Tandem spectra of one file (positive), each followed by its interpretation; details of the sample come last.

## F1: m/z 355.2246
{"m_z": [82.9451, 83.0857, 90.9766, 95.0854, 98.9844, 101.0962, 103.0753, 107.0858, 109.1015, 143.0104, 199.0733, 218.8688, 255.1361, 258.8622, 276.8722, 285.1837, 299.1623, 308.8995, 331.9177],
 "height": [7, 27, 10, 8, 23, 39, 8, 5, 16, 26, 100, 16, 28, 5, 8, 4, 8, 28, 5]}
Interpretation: C16H36O6P+; most likely C16H35O6P as [M+H]+. No structure assigned. Observed at 10.4 min.
Fragment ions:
83.0857 C6H11+
95.0854 C7H11+
98.9844 H4O4P+
101.0962 C6H13O+
103.0753 C5H11O2+
107.0858 C8H11+
109.1015 C8H13+
143.0104 C2H8O5P+
199.0733 C6H16O5P+
255.1361 C10H24O5P+
285.1837 C12H30O5P+
299.1623 C12H28O6P+
Possible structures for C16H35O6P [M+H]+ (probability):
CCCCOCCOP(=O)(OCCCC)OCCOCCCC (in silico) (0.21)
not listed (0.79)

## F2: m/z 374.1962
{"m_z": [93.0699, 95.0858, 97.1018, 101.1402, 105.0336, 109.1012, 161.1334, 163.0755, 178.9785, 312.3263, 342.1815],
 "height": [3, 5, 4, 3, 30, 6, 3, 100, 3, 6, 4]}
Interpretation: C21H28NO5+; most likely C21H24O5 as [M+NH4]+. No structure assigned. Observed at 10.4 min.
Fragment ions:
95.0858 C7H11+
97.1018 C7H13+
105.0336 C7H5O+
109.1012 C8H13+
163.0755 C10H11O2+
Possible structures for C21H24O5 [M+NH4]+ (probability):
CC(COC(C)C(C)OC(=O)c1ccccc1)OC(=O)c1ccccc1 (in silico) (0.16)
not listed (0.84)

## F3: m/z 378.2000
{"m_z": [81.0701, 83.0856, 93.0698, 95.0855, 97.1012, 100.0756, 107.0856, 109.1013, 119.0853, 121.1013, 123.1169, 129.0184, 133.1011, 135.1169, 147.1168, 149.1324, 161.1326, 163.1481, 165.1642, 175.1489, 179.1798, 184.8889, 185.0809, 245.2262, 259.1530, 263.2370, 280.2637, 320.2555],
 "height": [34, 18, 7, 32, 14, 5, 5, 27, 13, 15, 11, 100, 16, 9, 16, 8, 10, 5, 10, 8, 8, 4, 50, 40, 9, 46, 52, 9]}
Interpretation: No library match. No formula scored well. Low-mass fragments fit 165.1642 C12H21+, 161.1326 C12H17+, 149.1324 C11H17+, 147.1168 C11H15+, 135.1169 C10H15+, 133.1011 C10H13+, 129.0184 C5H5O4+, 123.1169 C9H15+, 121.1013 C9H13+, 119.0853 C9H11+, 109.1013 C8H13+, 97.1012 C7H13+, 95.0855 C7H11+, 93.0698 C7H9+, 83.0856 C6H11+, 81.0701 C6H9+. Observed at 10.5 min.

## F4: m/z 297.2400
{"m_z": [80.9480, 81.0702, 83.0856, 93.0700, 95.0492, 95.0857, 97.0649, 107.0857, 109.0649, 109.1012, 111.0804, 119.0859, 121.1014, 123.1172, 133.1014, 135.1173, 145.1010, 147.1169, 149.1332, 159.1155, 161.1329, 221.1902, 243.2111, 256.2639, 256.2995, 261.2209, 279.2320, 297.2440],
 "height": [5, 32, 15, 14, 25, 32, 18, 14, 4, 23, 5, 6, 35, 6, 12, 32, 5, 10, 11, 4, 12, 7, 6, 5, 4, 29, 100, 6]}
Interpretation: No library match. No formula scored well. Low-mass fragments fit 97.0649 C6H9O+, 95.0857 C7H11+, 95.0492 C6H7O+, 93.0700 C7H9+, 83.0856 C6H11+, 81.0702 C6H9+. Observed at 10.5 min.

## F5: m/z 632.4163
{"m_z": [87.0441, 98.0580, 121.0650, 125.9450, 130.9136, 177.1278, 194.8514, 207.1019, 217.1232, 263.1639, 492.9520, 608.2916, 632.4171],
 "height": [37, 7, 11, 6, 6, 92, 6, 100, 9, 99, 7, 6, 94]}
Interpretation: C36H58NO8+; most likely C36H54O8 as [M+NH4]+. No structure assigned. Observed at 10.7 min.
Fragment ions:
87.0441 C4H7O2+
121.0650 C8H9O+
177.1278 C12H17O+
207.1019 C12H15O3+
217.1232 C14H17O2+
263.1639 C16H23O3+
632.4171 C36H58NO8+ precursor
Possible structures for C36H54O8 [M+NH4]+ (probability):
Cc1cc(CCC(=O)OCCOCCCCOCCOC(=O)CCc2cc(C)c(O)c(C(C)(C)C)c2)cc(C(C)(C)C)c1O (in silico) (0.16)
not listed (0.84)

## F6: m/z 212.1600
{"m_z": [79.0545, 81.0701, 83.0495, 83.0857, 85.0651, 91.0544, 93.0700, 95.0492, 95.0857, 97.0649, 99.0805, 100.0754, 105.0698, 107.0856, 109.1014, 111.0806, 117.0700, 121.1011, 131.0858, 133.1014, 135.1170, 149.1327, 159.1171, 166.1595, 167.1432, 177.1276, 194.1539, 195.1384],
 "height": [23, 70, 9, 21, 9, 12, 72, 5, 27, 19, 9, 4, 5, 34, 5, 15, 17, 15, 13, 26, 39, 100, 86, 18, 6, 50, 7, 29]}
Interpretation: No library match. No formula scored well. Observed at 10.7 min.

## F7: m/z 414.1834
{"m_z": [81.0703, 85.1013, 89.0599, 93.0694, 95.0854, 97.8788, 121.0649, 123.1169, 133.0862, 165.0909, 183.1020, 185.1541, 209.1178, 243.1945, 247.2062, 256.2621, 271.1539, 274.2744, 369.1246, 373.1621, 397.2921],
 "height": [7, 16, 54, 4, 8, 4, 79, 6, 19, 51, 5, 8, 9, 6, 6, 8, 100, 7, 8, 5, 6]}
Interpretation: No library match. No formula scored well. Low-mass fragments fit 133.0862 C6H13O3+, 123.1169 C9H15+, 121.0649 C8H9O+, 95.0854 C7H11+, 89.0599 C4H9O2+, 85.1013 C6H13+, 81.0703 C6H9+. Observed at 10.8 min.

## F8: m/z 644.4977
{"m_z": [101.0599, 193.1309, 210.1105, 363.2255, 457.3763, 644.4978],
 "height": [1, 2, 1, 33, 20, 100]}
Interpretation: C36H67N3NaO5+; most likely C36H67N3O5 as [M+Na]+. No structure assigned. Observed at 10.9 min.
Fragment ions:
193.1309 C9H18N2NaO+
210.1105 C9H17NNaO3+
363.2255 C18H32N2NaO4+
457.3763 C27H50N2NaO2+
644.4978 C36H67N3NaO5+ precursor

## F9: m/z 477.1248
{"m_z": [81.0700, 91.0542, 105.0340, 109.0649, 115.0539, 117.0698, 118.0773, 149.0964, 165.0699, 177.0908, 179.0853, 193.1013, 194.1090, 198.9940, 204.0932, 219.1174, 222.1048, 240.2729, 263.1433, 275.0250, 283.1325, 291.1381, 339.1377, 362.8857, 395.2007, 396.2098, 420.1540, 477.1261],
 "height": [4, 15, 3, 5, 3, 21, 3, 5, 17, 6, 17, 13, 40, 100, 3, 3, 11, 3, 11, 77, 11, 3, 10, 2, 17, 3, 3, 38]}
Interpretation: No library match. Candidate ion formulas, none certain: C30H22O4P+ (92% of fragment height). If right, neutral C30H21O4P, [M+H]+. Under C30H22O4P+: assigned ions: 193.1013 C15H13+, 179.0853 C14H11+, 165.0699 C13H9+, 117.0698 C9H9+, 109.0649 C7H9O+, 91.0542 C7H7+, 81.0700 C6H9+. Observed at 10.9 min.

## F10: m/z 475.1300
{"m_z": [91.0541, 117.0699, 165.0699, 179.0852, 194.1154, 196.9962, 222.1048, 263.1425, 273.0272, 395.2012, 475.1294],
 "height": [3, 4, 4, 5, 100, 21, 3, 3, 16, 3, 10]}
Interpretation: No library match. Candidate ion formulas, none certain: C26H20FN2O6+ (92% of fragment height). Observed at 10.9 min.

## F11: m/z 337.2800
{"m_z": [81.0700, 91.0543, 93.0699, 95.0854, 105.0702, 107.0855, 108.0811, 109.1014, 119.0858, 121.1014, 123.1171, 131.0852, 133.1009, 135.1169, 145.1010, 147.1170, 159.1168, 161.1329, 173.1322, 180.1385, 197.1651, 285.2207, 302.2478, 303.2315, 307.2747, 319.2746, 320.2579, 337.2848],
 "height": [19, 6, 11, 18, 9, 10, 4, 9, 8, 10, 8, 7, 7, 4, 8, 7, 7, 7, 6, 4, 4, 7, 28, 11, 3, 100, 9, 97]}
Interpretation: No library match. No formula scored well. Low-mass fragments fit 133.1009 C10H13+, 131.0852 C10H11+, 123.1171 C9H15+, 121.1014 C9H13+, 119.0858 C9H11+, 109.1014 C8H13+, 107.0855 C8H11+, 105.0702 C8H9+, 95.0854 C7H11+, 93.0699 C7H9+, 91.0543 C7H7+, 81.0700 C6H9+. Observed at 11.0 min.

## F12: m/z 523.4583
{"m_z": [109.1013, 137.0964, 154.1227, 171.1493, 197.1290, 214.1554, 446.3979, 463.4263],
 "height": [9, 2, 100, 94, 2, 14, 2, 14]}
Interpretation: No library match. Candidate ion formulas, none certain: C30H59N4O3+ (92% of fragment height). If right, neutral C30H58N4O3, [M+H]+. Under C30H59N4O3+: fragments: 463.4263 C29H55N2O2+, 214.1554 C10H20N3O2+, 171.1493 C9H19N2O+, 154.1227 C9H16NO+, 109.1013 C8H13+. Observed at 11.1 min.

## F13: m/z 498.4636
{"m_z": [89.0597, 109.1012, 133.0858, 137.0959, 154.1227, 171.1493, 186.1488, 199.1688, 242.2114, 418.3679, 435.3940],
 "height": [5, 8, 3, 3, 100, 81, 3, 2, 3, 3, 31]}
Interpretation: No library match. Candidate ion formulas, none certain: C29H60N3O3+ (93% of fragment height). If right, neutral C29H59N3O3, [M+H]+. Under C29H60N3O3+: peaks explained: 435.3940 C27H51N2O2+, 171.1493 C9H19N2O+, 154.1227 C9H16NO+, 109.1012 C8H13+. Observed at 11.3 min.

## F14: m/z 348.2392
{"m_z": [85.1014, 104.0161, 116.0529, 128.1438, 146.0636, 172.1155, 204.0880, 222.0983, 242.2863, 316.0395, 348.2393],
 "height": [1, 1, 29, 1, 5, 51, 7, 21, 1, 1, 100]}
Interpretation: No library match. Candidate ion formulas, none certain: C18H38NOS2+ (92% of fragment height). Observed at 11.5 min.

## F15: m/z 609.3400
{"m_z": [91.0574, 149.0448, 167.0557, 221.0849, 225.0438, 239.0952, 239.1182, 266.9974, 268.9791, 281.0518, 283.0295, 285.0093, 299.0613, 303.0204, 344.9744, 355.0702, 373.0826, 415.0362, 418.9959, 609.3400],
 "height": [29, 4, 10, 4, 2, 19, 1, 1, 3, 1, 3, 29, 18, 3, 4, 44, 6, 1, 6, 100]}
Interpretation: Reads as siloxane background ion. Observed at 12.4 min.

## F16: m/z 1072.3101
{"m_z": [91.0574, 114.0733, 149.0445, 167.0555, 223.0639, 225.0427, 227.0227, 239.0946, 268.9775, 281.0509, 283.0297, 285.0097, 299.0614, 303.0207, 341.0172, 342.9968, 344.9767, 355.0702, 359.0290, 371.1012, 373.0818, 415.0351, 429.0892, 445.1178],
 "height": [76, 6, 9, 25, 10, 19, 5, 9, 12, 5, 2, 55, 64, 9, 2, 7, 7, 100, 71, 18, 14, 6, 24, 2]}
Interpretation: Reads as siloxane background ion. Observed at 13.0 min.

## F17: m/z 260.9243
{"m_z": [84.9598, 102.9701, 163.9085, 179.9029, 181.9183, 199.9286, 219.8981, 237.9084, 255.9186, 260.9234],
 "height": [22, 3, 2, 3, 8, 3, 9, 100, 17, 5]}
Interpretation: Reads as inorganic or metal-containing ion. Observed at 13.3 min.

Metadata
Source given for the study: environmental samples
MS platform: Q Exactive
Setting: coral reef, Moorea
Extract: solid-phase extraction (PPL)
Material: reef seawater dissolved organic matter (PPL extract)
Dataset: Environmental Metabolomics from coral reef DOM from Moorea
